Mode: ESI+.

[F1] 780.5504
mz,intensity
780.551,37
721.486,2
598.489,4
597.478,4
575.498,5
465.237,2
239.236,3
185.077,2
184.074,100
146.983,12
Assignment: Ion formula probably C42H80NNaO8P+. Likely class: Glycerophospholipids. Confidence 0.62. Retention time: 625 s.

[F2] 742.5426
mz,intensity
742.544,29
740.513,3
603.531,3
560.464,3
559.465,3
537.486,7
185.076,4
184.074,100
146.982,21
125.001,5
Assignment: Ion formula probably C39H78NNaO8P+. Another ion of the same compound would help confirm this. Confidence 0.85. Retention time: 628 s.

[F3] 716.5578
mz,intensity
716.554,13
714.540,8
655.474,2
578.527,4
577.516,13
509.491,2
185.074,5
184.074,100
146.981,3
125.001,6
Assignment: C40H79NO7P+; most likely C40H78NO7P as [M+H]+. No structure assigned. Confidence 0.85. Retention time: 636 s.

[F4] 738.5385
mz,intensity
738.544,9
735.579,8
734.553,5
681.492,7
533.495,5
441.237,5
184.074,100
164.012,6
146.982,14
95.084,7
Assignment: Ion formula probably C40H78NNaO7P+. Another ion of the same compound would help confirm this. Confidence 0.74. Retention time: 646 s.
Annotated peaks: 441.237: C21H39NaO6P+; 681.492: C37H71NaO7P+ (C3H7N lost); 738.544: C40H78NNaO7P+ precursor

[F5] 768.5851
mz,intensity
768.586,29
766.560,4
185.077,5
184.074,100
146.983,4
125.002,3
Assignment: Ion formula C44H83NO7P+; adduct and structure open. Confidence 0.96. Retention time: 648 s.

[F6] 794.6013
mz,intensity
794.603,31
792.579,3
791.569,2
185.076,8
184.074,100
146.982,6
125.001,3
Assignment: Ion formula probably C46H85NO7P+. Likely class: Glycerophospholipids. Confidence 0.63. Retention time: 650 s.

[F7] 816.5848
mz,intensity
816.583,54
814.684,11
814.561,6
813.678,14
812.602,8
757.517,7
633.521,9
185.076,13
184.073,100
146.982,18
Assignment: Ion formula probably C46H84NNaO7P+. Likely class: Glycerophospholipids. A better scan would help confirm this. Confidence 0.72. Retention time: 650 s.
Annotated peaks: 757.517: C43H75NaO7P+ (C3H9N lost); 816.583: C46H84NNaO7P+ precursor

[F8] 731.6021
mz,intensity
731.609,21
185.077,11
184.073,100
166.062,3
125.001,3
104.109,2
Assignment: Ion formula probably C41H84N2O6P+. A better scan would help confirm this. Confidence 0.77. Retention time: 651 s.

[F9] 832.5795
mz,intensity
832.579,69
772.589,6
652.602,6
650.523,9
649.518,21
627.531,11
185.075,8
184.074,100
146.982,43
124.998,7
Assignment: Ion formula probably C46H84NNaO8P+. Confidence 0.61. Retention time: 654 s.

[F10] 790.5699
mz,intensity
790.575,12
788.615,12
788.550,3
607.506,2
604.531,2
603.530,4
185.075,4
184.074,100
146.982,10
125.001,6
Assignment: Ion formula probably C44H82NNaO7P+. Confidence 0.74. Retention time: 655 s.

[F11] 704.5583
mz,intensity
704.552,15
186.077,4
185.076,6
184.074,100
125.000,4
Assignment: Likely the lipid PC O-31:1 (C39H78NO7P, [M+H]+). Confidence 0.88. Retention time: 664 s.

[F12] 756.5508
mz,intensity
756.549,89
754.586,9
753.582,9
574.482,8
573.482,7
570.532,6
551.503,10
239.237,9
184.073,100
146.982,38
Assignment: A weak lead: PC 34:3, C42H78NO8P, [M+H]+. A better scan would help confirm this. Confidence 0.62. Retention time: 669 s.
Annotated peaks: 239.237: C16H31O+; 756.549: C42H79NO8P+ precursor

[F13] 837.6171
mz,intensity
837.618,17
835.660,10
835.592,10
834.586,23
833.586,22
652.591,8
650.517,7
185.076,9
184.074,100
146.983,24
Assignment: Ion formula probably C47H86N2O8P+. A better scan would help confirm this. Confidence 0.65. Retention time: 671 s.
Annotated peaks: 650.517: C35H73NO7P+; 837.618: C47H86N2O8P+ precursor

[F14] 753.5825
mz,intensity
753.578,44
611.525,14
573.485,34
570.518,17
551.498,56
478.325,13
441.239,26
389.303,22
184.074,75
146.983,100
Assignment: Likely the lipid SM 36:1;O2 (C41H83N2O6P, [M+Na]+). Another ion of the same compound would help confirm this. Confidence 0.74. Retention time: 671 s.
Annotated peaks: 441.239: C21H39NaO6P+; 478.325: C22H50NNaO6P+

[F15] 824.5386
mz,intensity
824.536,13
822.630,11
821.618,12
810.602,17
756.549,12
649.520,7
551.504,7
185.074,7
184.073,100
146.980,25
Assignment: Ion formula probably C45H79NO10P+. Confidence 0.52. Retention time: 672 s.
Annotated peaks: 551.504: C35H67O4+

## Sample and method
Organism or sample type: Homo sapiens
Acquired on: maXis
Study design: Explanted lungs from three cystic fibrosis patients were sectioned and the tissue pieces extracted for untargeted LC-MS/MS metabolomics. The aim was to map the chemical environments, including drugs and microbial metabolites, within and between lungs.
Material: lung tissue
Extract: ethyl acetate:methanol:water 2:2:1
Clinical group: cystic fibrosis
Dataset: Cystic Fibrosis Human lung tissue
